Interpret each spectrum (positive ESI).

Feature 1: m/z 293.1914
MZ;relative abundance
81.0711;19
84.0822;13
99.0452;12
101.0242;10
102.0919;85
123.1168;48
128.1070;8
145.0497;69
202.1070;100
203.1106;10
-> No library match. Formula: undetermined. Observed at 2.6 min.

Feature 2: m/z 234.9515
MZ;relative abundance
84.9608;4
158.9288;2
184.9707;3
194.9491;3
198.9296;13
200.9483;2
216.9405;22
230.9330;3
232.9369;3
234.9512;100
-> Reads as inorganic or metal-containing ion. Estimated probability 0.80. Observed at 2.7 min.

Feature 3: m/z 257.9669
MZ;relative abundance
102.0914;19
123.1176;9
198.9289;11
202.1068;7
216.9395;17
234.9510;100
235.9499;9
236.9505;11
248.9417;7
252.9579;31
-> Reads as inorganic or metal-containing ion. Estimated probability 0.80. Observed at 2.7 min.

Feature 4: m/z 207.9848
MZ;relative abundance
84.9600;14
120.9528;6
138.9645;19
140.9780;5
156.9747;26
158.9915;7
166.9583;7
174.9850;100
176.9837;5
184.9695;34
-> Reads as inorganic or metal-containing ion. Estimated probability 0.80. Observed at 2.8 min.

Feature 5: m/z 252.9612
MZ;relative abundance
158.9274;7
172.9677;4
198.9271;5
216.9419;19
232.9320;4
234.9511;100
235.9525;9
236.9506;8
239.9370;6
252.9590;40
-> Reads as inorganic or metal-containing ion. Estimated probability 0.80. Observed at 2.8 min.

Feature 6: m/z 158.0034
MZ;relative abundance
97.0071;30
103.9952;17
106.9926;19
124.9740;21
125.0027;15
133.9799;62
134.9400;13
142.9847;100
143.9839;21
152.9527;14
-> Reads as inorganic or metal-containing ion. Estimated probability 0.80. Observed at 2.8 min.

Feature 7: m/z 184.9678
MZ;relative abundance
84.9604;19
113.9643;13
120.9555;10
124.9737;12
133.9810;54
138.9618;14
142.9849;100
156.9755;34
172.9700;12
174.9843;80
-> Reads as inorganic or metal-containing ion. Estimated probability 0.80. Observed at 2.8 min.

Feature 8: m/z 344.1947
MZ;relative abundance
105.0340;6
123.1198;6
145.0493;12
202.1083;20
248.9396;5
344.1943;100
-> Best ion formula, uncertain: C17H27N3NaO3+. Another ion of the same compound would help confirm this. Estimated probability 0.76. Observed at 2.8 min.
Fragment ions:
  344.1943 = precursor
  202.1083 = C10H15N2NaO+•
  105.0340 = C7H5O+

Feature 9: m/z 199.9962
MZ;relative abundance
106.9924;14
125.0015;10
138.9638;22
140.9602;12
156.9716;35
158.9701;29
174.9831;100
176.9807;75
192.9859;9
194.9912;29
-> Reads as inorganic or metal-containing ion. Estimated probability 0.80. Observed at 2.9 min.

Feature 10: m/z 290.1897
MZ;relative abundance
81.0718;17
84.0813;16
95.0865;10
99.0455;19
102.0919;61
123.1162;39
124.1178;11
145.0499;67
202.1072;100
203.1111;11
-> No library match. Formula: undetermined. Observed at 2.9 min.

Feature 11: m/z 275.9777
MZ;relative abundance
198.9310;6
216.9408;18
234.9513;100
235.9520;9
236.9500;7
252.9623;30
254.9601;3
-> Reads as inorganic or metal-containing ion. Estimated probability 0.80. Observed at 2.9 min.

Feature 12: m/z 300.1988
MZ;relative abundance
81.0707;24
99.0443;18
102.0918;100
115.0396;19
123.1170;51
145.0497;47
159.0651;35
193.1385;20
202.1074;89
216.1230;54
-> Reads as magnesium adduct ion (MgC12H31NO4Na+). Estimated probability 0.56. Observed at 3.0 min.

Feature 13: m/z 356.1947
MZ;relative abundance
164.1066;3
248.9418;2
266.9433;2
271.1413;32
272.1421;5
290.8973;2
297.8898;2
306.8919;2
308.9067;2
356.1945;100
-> The ion is C18H27N3NaO3+. Another ion of the same compound would help confirm this. Observed at 3.0 min.

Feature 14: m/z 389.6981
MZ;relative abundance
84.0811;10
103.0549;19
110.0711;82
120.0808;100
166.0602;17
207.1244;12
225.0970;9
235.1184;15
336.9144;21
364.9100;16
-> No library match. Formula: undetermined. Observed at 3.0 min.

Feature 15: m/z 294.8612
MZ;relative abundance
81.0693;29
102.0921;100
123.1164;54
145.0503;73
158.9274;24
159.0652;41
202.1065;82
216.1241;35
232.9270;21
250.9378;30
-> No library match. Formula: undetermined. Observed at 3.1 min.

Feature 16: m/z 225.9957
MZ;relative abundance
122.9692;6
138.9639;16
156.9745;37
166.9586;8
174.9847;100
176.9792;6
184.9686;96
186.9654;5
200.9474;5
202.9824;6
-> Reads as inorganic or metal-containing ion. Estimated probability 0.80. Observed at 3.2 min.

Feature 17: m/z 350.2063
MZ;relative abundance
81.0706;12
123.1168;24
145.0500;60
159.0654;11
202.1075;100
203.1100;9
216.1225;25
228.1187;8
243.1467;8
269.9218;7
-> Best ion formula, uncertain: C18H28N3O4+. A better scan would help confirm this. Estimated probability 0.69. Observed at 3.2 min.
Structure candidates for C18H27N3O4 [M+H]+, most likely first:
  Leu-Ala-Phe, CC(C)CC(N)C(=O)NC(C)C(=O)NC(Cc1ccccc1)C(=O)O (0.05)
  Phe-Ala-Ile, CCC(C)C(NC(=O)C(C)NC(=O)C(N)Cc1ccccc1)C(=O)O (0.05)
  Phe-Ile-Ala, CCC(C)C(NC(=O)C(N)Cc1ccccc1)C(=O)NC(C)C(=O)O (0.04)
  Ala-Phe-Leu, CC(C)CC(NC(=O)C(Cc1ccccc1)NC(=O)C(C)N)C(=O)O (0.03)
  Phe-Leu-Ala, CC(C)CC(NC(=O)C(N)Cc1ccccc1)C(=O)NC(C)C(=O)O (0.03)
  other (0.80)
Fragment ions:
  202.1075 = C9H16NO4+
  159.0654 = C7H11O4+
  145.0500 = C6H9O4+
  123.1168 = C9H15+
  81.0706 = C6H9+

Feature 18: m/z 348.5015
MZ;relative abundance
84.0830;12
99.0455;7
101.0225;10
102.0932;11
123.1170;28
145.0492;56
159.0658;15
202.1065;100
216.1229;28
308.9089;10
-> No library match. Formula: undetermined. Observed at 3.2 min.

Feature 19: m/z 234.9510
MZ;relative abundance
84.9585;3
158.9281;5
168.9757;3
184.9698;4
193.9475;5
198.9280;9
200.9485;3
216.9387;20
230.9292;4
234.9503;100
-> Reads as inorganic or metal-containing ion. Estimated probability 0.80. Observed at 3.2 min.

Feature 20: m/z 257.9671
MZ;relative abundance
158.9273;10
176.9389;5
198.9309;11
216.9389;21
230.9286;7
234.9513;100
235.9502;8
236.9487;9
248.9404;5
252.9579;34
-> Reads as inorganic or metal-containing ion. Estimated probability 0.80. Observed at 3.2 min.

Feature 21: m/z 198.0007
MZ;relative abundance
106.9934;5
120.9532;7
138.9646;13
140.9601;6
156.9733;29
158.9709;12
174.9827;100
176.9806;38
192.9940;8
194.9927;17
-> Reads as inorganic or metal-containing ion. Estimated probability 0.80. Observed at 3.2 min.

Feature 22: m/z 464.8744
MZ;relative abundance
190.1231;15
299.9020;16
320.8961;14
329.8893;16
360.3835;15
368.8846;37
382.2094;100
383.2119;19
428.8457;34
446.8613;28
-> Reads as inorganic or metal-containing ion. Estimated probability 0.80. Observed at 3.3 min.

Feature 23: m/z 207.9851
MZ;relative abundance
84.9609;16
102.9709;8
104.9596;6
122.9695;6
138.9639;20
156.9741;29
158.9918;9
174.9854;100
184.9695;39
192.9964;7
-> Reads as inorganic or metal-containing ion. Estimated probability 0.80. Observed at 3.3 min.

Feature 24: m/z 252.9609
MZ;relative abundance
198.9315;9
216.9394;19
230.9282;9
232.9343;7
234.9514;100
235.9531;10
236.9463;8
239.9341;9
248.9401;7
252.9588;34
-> Reads as inorganic or metal-containing ion. Estimated probability 0.80. Observed at 3.3 min.

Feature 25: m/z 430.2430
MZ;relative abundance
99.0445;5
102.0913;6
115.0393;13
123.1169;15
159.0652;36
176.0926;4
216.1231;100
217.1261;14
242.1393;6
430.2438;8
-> Likely COC(=O)CCC(=O)OCCN1C(C)(C)CC(OC(=O)CCC(=O)OC)CC1(C)C (C21H35NO8, [M+H]+). Class: Carboxylic acids and derivatives. Estimated probability 0.78. Observed at 3.4 min.
Structure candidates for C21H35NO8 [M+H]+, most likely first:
  COC(=O)CCC(=O)OCCN1C(C)(C)CC(OC(=O)CCC(=O)OC)CC1(C)C (0.78)
  other (0.22)
Fragment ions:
  430.2438 = precursor
  242.1393 = C12H20NO4+
  216.1231 = C10H18NO4+
  159.0652 = C7H11O4+ (*CCOC(=O)CCC(=O)OC)
  123.1169 = C9H15+
  115.0393 = C5H7O3+ (*C(=O)CCC(=O)OC)
  102.0913 = C5H12NO+
  99.0445 = C5H7O2+

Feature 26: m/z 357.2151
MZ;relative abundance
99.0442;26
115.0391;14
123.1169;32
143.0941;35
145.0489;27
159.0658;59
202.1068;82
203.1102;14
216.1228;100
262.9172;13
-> Reads as magnesium adduct ion (MgC17H34N2O2Cl+). Estimated probability 0.51. Observed at 3.4 min.

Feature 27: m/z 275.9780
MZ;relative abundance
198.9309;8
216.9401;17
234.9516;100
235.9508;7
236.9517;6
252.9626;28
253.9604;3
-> Reads as inorganic or metal-containing ion. Estimated probability 0.80. Observed at 3.5 min.

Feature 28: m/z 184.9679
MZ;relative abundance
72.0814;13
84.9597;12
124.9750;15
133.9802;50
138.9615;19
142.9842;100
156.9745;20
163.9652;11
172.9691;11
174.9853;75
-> Reads as inorganic or metal-containing ion. Estimated probability 0.80. Observed at 3.6 min.

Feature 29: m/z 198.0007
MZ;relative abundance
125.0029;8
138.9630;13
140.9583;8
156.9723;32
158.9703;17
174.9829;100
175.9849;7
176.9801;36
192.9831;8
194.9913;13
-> Reads as inorganic or metal-containing ion. Estimated probability 0.80. Observed at 3.6 min.

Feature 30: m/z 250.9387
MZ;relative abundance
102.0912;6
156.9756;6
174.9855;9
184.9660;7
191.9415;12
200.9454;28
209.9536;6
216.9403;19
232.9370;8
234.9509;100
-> Reads as inorganic or metal-containing ion. Estimated probability 0.80. Observed at 3.6 min.

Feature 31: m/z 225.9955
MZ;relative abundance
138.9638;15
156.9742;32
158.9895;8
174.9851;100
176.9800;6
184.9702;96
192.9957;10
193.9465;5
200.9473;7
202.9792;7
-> Reads as inorganic or metal-containing ion. Estimated probability 0.80. Observed at 3.7 min.

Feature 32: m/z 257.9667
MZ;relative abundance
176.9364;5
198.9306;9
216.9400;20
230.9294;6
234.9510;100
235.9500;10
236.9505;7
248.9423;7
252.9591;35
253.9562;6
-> Reads as inorganic or metal-containing ion. Estimated probability 0.80. Observed at 3.7 min.

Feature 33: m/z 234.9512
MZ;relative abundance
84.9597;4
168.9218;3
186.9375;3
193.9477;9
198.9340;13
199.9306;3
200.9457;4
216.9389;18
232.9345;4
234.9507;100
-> Reads as inorganic or metal-containing ion. Estimated probability 0.80. Observed at 3.7 min.

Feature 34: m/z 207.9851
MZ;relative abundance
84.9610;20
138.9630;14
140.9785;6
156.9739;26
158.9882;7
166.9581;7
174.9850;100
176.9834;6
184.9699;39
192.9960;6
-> Reads as inorganic or metal-containing ion. Estimated probability 0.80. Observed at 3.7 min.

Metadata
Species: Mus musculus
Instrument: impact
Preparation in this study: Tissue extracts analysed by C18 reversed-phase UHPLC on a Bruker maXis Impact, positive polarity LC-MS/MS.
Method: C18 RP-UHPLC positive maXis Impact
Treatment: GBS colonization
Material: vagina
